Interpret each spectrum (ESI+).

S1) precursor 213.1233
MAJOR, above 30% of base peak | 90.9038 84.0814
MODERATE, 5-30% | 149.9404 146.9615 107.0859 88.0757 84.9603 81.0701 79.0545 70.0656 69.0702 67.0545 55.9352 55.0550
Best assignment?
Tentative composition C10H17N2O3+. Eluted at 2.1 min.
Peak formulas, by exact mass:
  107.0859 = C8H11+
  88.0757 = C4H10NO+
  84.0814 = C5H10N+
  81.0701 = C6H9+
  79.0545 = C6H7+
  70.0656 = C4H8N+
  69.0702 = C5H9+
  67.0545 = C5H7+
  55.0550 = C4H7+

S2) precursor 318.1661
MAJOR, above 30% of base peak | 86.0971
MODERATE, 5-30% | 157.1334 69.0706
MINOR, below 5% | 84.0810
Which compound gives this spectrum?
Likely formula C13H23N3O6 ([M+H]+, ion C13H24N3O6+). Eluted at 2.2 min.
Structure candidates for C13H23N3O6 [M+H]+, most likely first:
  gamma-Glu-Leu-Gly, CC(C)CC(NC(=O)CCC(N)C(=O)O)C(=O)NCC(=O)O (16%)
  other (84%)
Peak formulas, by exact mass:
  157.1334 = C8H17N2O+
  86.0971 = C5H12N+
  84.0810 = C5H10N+
  69.0706 = C5H9+

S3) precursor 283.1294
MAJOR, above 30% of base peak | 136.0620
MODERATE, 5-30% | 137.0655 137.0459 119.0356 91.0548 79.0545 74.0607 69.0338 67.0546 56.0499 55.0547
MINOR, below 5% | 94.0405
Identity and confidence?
Fragments with one fitting formula: 137.0459 C5H5N4O+, 136.0620 C5H6N5+, 119.0356 C5H3N4+, 91.0548 C7H7+, 79.0545 C6H7+, 74.0607 C3H8NO+, 69.0338 C4H5O+, 67.0546 C5H7+, 56.0499 C3H6N+, 55.0547 C4H7+. Eluted at 2.2 min.

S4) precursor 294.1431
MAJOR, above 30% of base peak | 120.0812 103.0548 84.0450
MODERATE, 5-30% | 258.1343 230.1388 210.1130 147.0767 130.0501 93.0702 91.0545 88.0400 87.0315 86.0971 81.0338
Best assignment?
Fragments with one fitting formula: 147.0767 C5H11N2O3+, 130.0501 C5H8NO3+, 120.0812 C8H10N+, 93.0702 C7H9+, 91.0545 C7H7+, 88.0400 C3H6NO2+, 86.0971 C5H12N+, 84.0450 C4H6NO+, 81.0338 C5H5O+. Eluted at 2.2 min.

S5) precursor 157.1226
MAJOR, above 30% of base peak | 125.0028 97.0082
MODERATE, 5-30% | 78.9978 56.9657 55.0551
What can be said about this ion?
Tentative composition C9H17O2+. Some main peaks are unassigned, so the spectrum may be mixed. Eluted at 2.2 min.

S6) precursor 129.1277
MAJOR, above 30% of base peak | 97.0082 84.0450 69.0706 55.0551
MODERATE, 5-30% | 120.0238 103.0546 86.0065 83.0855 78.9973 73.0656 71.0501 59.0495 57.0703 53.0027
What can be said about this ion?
Likely formula C8H16O ([M+H]+, ion C8H17O+). Likely class: Organooxygen compounds. Eluted at 2.2 min.
Structure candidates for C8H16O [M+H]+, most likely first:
  CC(C)=CCCC(C)O (15%)
  2-Ethylhexanal, CCCCC(C=O)CC (11%)
  1-Octen-3-ol, C=CC(O)CCCCC (11%)
  3,5-dimethylhex-1-en-3-ol, C=CC(C)(O)CC(C)C (5%)
  other (58%)
Peak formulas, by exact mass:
  83.0855 = C6H11+ loss of C2H6O
  73.0656 = C4H9O+ loss of C4H8
  71.0501 = C4H7O+ loss of C4H10
  69.0706 = C5H9+ loss of C3H8O
  59.0495 = C3H7O+ loss of C5H10
  57.0703 = C4H9+ loss of C4H8O
  55.0551 = C4H7+ loss of C4H10O

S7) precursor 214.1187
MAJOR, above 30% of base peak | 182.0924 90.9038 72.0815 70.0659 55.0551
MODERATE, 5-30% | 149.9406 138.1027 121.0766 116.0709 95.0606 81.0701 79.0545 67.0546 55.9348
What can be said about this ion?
Tentative composition C9H16N3O3+. Eluted at 2.2 min.
Peak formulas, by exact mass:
  182.0924 = C8H12N3O2+ loss of CH4O
  138.1027 = C7H12N3+ loss of C2H4O3
  121.0766 = C7H9N2+ loss of C2H7NO3
  116.0709 = C5H10NO2+ loss of C4H6N2O
  95.0606 = C5H7N2+
  81.0701 = C6H9+
  79.0545 = C6H7+
  72.0815 = C4H10N+
  70.0659 = C4H8N+
  67.0546 = C5H7+
  55.0551 = C4H7+

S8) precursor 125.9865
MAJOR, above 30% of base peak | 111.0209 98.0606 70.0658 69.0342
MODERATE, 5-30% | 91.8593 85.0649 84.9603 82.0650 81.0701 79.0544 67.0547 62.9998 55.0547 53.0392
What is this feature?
Not annotated. Eluted at 2.2 min.

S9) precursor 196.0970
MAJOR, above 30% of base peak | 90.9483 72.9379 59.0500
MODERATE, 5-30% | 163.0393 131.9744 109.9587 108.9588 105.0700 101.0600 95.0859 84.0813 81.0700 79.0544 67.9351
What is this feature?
Tentative composition C10H14NO3+. Another ion of the same compound would help confirm this. Some main peaks are unassigned, so the spectrum may be mixed. Eluted at 2.2 min.

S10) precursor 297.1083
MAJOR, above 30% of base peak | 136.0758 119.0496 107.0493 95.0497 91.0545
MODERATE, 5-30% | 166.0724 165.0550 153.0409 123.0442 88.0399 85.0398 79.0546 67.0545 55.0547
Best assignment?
Tentatively Tyrosyl-Aspartate, NC(Cc1ccc(O)cc1)C(=O)NC(CC(=O)O)C(=O)O or a related isomer (C13H16N2O6, [M+H]+). Likely class: Carboxylic acids and derivatives. Eluted at 2.2 min.
Structure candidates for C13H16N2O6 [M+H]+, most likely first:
  Tyrosyl-Aspartate, NC(Cc1ccc(O)cc1)C(=O)NC(CC(=O)O)C(=O)O (25%)
  other (75%)
Peak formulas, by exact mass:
  166.0724 = C5H12NO5+
  165.0550 = C9H9O3+
  136.0758 = C8H10NO+
  123.0442 = C7H7O2+
  119.0496 = C8H7O+
  107.0493 = C7H7O+
  95.0497 = C6H7O+
  91.0545 = C7H7+
  88.0399 = C3H6NO2+
  85.0398 = C3H5N2O+
  79.0546 = C6H7+
  67.0545 = C5H7+
  55.0547 = C4H7+

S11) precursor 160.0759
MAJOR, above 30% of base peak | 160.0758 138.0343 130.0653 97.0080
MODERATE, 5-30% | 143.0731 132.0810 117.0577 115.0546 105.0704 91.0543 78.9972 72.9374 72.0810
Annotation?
Ion formula C10H10NO+; adduct and structure open. Eluted at 2.2 min.

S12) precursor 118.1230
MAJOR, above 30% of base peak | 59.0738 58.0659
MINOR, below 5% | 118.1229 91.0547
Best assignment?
Likely formula C6H15NO ([M+H]+, ion C6H16NO+). Eluted at 2.2 min.
Structure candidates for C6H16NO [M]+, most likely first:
  2-methylcholine, CC(O)C[N+](C)(C)C (12%)
  3-hydroxypropyl(trimethyl)azanium, C[N+](C)(C)CCCO (4%)
  other (84%)
Peak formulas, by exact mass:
  118.1229 = C6H16NO+ precursor
  58.0659 = C3H8N+ loss of C3H8O

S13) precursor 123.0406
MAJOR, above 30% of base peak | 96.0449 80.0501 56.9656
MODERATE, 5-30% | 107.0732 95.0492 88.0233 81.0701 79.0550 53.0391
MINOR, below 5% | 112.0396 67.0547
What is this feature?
Fragments with one fitting formula: 53.0391 C4H5+. Eluted at 2.3 min.

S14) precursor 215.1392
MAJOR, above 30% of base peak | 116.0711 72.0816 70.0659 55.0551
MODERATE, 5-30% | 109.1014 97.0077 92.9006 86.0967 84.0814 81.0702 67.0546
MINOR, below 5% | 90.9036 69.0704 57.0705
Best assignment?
Tentatively Valylproline, CC(C)C(N)C(=O)N1CCCC1C(=O)O or a related isomer (C10H18N2O3, [M+H]+). Likely class: Carboxylic acids and derivatives. Eluted at 2.3 min.
Structure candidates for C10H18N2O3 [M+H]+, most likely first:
  Valylproline, CC(C)C(N)C(=O)N1CCCC1C(=O)O (58%)
  other (42%)
Peak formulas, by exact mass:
  116.0711 = C5H10NO2+ loss of C5H9NO
  109.1014 = C8H13+
  86.0967 = C5H12N+
  84.0814 = C5H10N+
  81.0702 = C6H9+
  72.0816 = C4H10N+
  70.0659 = C4H8N+
  69.0704 = C5H9+
  67.0546 = C5H7+
  57.0705 = C4H9+
  55.0551 = C4H7+

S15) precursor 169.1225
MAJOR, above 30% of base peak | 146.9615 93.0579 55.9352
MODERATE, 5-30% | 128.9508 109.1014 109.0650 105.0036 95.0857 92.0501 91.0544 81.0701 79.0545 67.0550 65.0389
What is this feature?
Likely formula C10H16O2 ([M+H]+, ion C10H17O2+). Some main peaks are unassigned, so the spectrum may be mixed. Eluted at 2.3 min.

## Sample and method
MS platform: Thermo-Fisher Q-Orbitrap MS/MS
Preparation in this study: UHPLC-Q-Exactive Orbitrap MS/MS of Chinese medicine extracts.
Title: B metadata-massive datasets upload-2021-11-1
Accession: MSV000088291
